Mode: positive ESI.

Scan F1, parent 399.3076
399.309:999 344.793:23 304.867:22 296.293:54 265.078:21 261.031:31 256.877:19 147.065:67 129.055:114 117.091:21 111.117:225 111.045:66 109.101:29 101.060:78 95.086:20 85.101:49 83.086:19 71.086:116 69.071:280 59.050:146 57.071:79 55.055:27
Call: Small ions: 129.055 C6H9O3+, 117.091 C6H13O2+, 111.117 C8H15+, 111.045 C6H7O2+, 109.101 C8H13+, 101.060 C5H9O2+, 95.086 C7H11+, 85.101 C6H13+, 83.086 C6H11+, 71.086 C5H11+, 69.071 C5H9+, 57.071 C4H9+, 55.055 C4H7+. Formula: undetermined. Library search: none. RT 27.3 min.

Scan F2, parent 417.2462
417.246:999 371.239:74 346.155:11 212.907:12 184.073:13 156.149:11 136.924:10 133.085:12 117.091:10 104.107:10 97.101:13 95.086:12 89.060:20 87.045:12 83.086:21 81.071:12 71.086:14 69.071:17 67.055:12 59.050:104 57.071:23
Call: Small ions: 117.091 C6H13O2+, 104.107 C5H14NO+, 97.101 C7H13+, 95.086 C7H11+, 89.060 C4H9O2+, 87.045 C4H7O2+, 83.086 C6H11+, 71.086 C5H11+, 69.071 C5H9+, 67.055 C5H7+. Formula: undetermined. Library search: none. RT 27.3 min.

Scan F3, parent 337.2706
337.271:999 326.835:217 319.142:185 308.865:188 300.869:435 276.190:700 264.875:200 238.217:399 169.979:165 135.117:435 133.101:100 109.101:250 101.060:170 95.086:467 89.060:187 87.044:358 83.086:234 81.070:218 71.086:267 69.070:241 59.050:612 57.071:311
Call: Tentative composition C19H38NaO3+. Another ion of the same compound would help confirm this. Confidence 0.61. RT 27.4 min.
Peak formulas, by exact mass: 337.271 = precursor; 135.117 = C10H15+; 133.101 = C10H13+; 109.101 = C8H13+; 101.060 = C5H9O2+; 95.086 = C7H11+; 87.044 = C4H7O2+; 83.086 = C6H11+; 81.070 = C6H9+; 71.086 = C5H11+; 69.070 = C5H9+; 59.050 = C3H7O+; 57.071 = C4H9+

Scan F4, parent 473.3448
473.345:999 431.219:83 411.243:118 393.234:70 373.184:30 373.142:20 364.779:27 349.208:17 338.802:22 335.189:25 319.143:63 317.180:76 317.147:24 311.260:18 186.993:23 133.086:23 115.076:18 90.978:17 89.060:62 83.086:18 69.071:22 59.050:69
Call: Small ions: 133.086 C6H13O3+, 115.076 C6H11O2+, 89.060 C4H9O2+, 83.086 C6H11+, 69.071 C5H9+, 59.050 C3H7O+. Formula: undetermined. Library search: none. RT 27.4 min.

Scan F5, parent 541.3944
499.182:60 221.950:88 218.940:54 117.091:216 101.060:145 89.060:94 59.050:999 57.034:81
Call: Likely PPG (9), CC(O)COC(C)COC(C)COC(C)COC(C)COC(C)COC(C)COC(C)COC(C)CO or a close isomer (C27H56O10, [M+H]+). Class: Organooxygen compounds. Confidence 0.77. RT 27.4 min.
Possible structures for C27H56O10 [M+H]+ (probability): PPG (9), CC(O)COC(C)COC(C)COC(C)COC(C)COC(C)COC(C)COC(C)COC(C)CO (50%); none of these (50%)
Peak formulas, by exact mass: 117.091 = C6H13O2+; 101.060 = C5H9O2+; 89.060 = C4H9O2+; 59.050 = C3H7O+; 57.034 = C3H5O+

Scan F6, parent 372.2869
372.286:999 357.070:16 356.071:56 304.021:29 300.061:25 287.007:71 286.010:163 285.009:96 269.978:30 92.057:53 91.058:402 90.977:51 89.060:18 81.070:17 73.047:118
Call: The ion is C22H39NNaO2+. Another ion of the same compound would help confirm this. RT 27.4 min.

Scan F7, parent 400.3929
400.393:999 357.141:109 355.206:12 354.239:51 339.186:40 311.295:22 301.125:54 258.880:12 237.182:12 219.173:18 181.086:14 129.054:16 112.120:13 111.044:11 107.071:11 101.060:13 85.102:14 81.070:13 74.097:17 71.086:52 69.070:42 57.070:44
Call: Small ions: 111.044 C6H7O2+, 107.071 C4H11O3+, 101.060 C5H9O2+, 85.102 C6H13+, 81.070 C6H9+, 74.097 C4H12N+, 71.086 C5H11+, 69.070 C5H9+, 57.070 C4H9+. Formula: undetermined. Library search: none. RT 27.4 min.

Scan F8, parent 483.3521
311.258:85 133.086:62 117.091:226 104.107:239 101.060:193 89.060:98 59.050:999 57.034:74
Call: Tentatively CC(O)COC(C)COC(C)COC(C)COCC(C)OCC(C)OCC(C)OCC(C)O or a related isomer (C24H50O9, [M+H]+). Class: Organooxygen compounds. Confidence 0.50. RT 27.5 min.
Possible structures for C24H50O9 [M+H]+ (probability): PPG (8), CC(O)COC(C)COC(C)COC(C)COC(C)COC(C)COC(C)COC(C)CO (30%); CC(O)COC(C)COC(C)COC(C)COCC(C)OCC(C)OCC(C)OCC(C)O (9%); none of these (61%)
Peak formulas, by exact mass: 133.086 = C6H13O3+; 117.091 = C6H13O2+; 101.060 = C5H9O2+; 89.060 = C4H9O2+; 59.050 = C3H7O+; 57.034 = C3H5O+

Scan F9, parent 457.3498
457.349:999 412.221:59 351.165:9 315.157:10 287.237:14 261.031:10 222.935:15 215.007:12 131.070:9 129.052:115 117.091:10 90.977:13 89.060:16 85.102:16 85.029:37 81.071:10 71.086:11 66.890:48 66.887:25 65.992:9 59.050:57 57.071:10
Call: Tentative composition C24H50NaO6+. Confidence 0.51. RT 27.5 min.
Peak formulas, by exact mass: 457.349 = precursor; 131.070 = C6H11O3+; 129.052 = C4H10NaO3+; 117.091 = C6H13O2+; 85.102 = C6H13+; 85.029 = C4H5O2+; 81.071 = C6H9+; 71.086 = C5H11+; 59.050 = C3H7O+; 57.071 = C4H9+

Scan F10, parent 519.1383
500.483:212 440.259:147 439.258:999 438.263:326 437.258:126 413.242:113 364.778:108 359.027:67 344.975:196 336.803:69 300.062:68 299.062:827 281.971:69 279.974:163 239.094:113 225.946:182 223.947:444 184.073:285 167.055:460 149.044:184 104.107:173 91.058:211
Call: Reads as siloxane background ion. This scan alone may not settle the call. Confidence 0.93. RT 27.5 min.

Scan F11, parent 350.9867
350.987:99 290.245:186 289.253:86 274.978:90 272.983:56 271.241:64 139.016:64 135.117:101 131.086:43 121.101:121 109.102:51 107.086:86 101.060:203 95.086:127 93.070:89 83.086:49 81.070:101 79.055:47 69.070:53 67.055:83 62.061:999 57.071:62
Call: Small ions: 135.117 C10H15+, 121.101 C9H13+, 109.102 C8H13+, 107.086 C8H11+, 101.060 C5H9O2+, 95.086 C7H11+, 93.070 C7H9+, 81.070 C6H9+, 69.070 C5H9+, 67.055 C5H7+. Formula: undetermined. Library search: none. RT 27.6 min.

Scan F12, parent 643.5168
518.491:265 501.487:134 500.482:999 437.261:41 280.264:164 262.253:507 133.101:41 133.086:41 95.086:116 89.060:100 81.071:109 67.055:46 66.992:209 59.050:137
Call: Tentatively CCCCCCCCCC=CCCC=CC(O)C(COP(=O)(O)CCN)NC(=O)CCCCCCCCCCCCCCC or a related isomer (C36H71N2O5P, [M+H]+). Class: Sphingolipids. Confidence 0.52. RT 27.6 min.
Possible structures for C36H71N2O5P [M+H]+ (probability): CCCCCCCCCC=CCCC=CC(O)C(COP(=O)(O)CCN)NC(=O)CCCCCCCCCCCCCCC (37%); none of these (63%)
Peak formulas, by exact mass: 500.482 = C34H62NO+ (loss of C2H10NO4P); 280.264 = C18H34NO+; 262.253 = C18H32N+; 133.101 = C10H13+; 95.086 = C7H11+; 81.071 = C6H9+; 67.055 = C5H7+; 59.050 = C3H7O+

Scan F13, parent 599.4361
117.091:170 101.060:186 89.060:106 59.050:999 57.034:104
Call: Tentatively CC(O)COC(C)COC(C)COC(C)COC(C)COCC(C)OCC(C)OCC(C)OCC(C)OCC(C)O or a related isomer (C30H62O11, [M+H]+). Class: Organooxygen compounds. Confidence 0.52. RT 27.6 min.
Possible structures for C30H62O11 [M+H]+ (probability): PPG (10), CC(O)COC(C)COC(C)COC(C)COC(C)COC(C)COC(C)COC(C)COC(C)COC(C)CO (30%); CC(O)COC(C)COC(C)COC(C)COC(C)COCC(C)OCC(C)OCC(C)OCC(C)OCC(C)O (13%); none of these (57%)
Peak formulas, by exact mass: 117.091 = C6H13O2+; 101.060 = C5H9O2+; 89.060 = C4H9O2+; 59.050 = C3H7O+; 57.034 = C3H5O+

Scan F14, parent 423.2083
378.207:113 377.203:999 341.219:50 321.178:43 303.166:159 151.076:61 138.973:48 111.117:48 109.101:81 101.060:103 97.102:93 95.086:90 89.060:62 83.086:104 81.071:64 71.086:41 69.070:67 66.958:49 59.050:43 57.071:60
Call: Small ions: 109.101 C8H13+, 101.060 C5H9O2+, 97.102 C7H13+, 95.086 C7H11+, 89.060 C4H9O2+, 83.086 C6H11+, 81.071 C6H9+, 69.070 C5H9+. Formula: undetermined. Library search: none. RT 27.6 min.

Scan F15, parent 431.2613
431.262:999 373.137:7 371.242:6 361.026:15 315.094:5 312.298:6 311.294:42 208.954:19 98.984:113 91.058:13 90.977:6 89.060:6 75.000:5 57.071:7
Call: C20H40NaO8+; most likely C20H40O8 as [M+Na]+. No structure assigned. Class: Carboxylic acids and derivatives. Another ion of the same compound would help confirm this. Confidence 0.89. RT 27.6 min.
Peak formulas, by exact mass: 431.262 = precursor; 371.242 = C18H36NaO6+ (loss of C2H4O2); 89.060 = C4H9O2+; 57.071 = C4H9+

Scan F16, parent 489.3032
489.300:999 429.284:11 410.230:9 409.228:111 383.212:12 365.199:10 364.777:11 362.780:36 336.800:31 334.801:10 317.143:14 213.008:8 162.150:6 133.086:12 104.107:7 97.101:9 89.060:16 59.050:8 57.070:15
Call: Small ions: 104.107 C5H14NO+, 97.101 C7H13+, 89.060 C4H9O2+, 59.050 C3H7O+, 57.070 C4H9+. Formula: undetermined. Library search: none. RT 27.6 min.

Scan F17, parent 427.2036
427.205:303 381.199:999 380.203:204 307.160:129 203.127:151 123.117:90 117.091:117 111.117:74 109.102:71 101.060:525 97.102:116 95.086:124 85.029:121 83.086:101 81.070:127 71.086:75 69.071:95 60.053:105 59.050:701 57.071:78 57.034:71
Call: Precursor loses CH2O2 to 381.199. Small ions: 123.117 C9H15+, 117.091 C6H13O2+, 111.117 C8H15+, 109.102 C8H13+, 101.060 C5H9O2+, 97.102 C7H13+, 95.086 C7H11+, 85.029 C4H5O2+, 83.086 C6H11+, 81.070 C6H9+, 71.086 C5H11+, 69.071 C5H9+, 57.071 C4H9+, 57.034 C3H5O+. Formula: undetermined. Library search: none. RT 27.7 min.

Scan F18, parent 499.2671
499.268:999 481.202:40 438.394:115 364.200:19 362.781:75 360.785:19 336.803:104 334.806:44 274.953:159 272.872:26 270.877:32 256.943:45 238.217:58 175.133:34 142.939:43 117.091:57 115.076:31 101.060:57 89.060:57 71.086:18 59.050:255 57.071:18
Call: Small ions: 117.091 C6H13O2+, 115.076 C6H11O2+, 101.060 C5H9O2+, 89.060 C4H9O2+, 71.086 C5H11+, 57.071 C4H9+. Formula: undetermined. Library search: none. RT 27.7 min.

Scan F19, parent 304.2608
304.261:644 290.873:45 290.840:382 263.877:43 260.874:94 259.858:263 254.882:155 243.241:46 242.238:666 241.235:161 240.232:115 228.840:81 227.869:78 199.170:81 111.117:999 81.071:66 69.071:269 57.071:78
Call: Small ions: 111.117 C8H15+, 81.071 C6H9+, 69.071 C5H9+, 57.071 C4H9+. Formula: undetermined. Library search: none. RT 27.7 min.

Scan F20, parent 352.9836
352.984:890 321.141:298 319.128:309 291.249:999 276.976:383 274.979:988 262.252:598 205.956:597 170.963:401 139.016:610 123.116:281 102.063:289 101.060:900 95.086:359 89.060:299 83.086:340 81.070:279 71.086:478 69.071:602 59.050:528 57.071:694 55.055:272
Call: Small ions: 101.060 C5H9O2+, 95.086 C7H11+, 89.060 C4H9O2+, 83.086 C6H11+, 81.070 C6H9+, 71.086 C5H11+, 59.050 C3H7O+, 55.055 C4H7+. Formula: undetermined. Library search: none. RT 27.7 min.

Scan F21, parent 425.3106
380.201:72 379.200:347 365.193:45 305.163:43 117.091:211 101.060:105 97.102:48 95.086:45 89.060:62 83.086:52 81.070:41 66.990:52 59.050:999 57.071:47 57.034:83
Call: Tentatively PPG (7), CC(O)COC(C)COC(C)COC(C)COC(C)COC(C)COC(C)CO (C21H44O8, [M+H]+). Class: Organooxygen compounds. Confidence 0.68. RT 27.7 min.
Possible structures for C21H44O8 [M+H]+ (probability): PPG (7), CC(O)COC(C)COC(C)COC(C)COC(C)COC(C)COC(C)CO (68%); none of these (32%)
Peak formulas, by exact mass: 117.091 = C6H13O2+; 101.060 = C5H9O2+; 97.102 = C7H13+; 95.086 = C7H11+; 89.060 = C4H9O2+; 83.086 = C6H11+; 81.070 = C6H9+; 59.050 = C3H7O+; 57.071 = C4H9+; 57.034 = C3H5O+

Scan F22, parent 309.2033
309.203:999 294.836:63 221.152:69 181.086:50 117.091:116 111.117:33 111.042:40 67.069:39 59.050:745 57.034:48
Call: Tentatively 2,2,4-Trimethyl-1,3-pentadienol diisobutyrate, CC(C)C(=O)OCC(C)(C)C(OC(=O)C(C)C)C(C)C (C16H30O4, [M+Na]+). Confidence 0.52. RT 27.7 min.
Possible structures for C16H30O4 [M+Na]+ (probability): 2,2,4-Trimethyl-1,3-pentadienol diisobutyrate, CC(C)C(=O)OCC(C)(C)C(OC(=O)C(C)C)C(C)C (52%); none of these (48%)
Peak formulas, by exact mass: 309.203 = precursor; 221.152 = C12H22NaO2+ (loss of C4H8O2); 117.091 = C6H13O2+ (loss of C10H17NaO2); 111.117 = C8H15+ (loss of C8H15NaO4); 111.042 = C4H8NaO2+ (loss of C12H22O2); 59.050 = C3H7O+; 57.034 = C3H5O+

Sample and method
Organism: Bathymodiolus gladius
Mass spectrometer: Q Exactive
Preparation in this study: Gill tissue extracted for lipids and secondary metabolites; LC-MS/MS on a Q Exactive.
Material: gill tissue
Study: Bathymodiolus comp
Tags: metabolomics
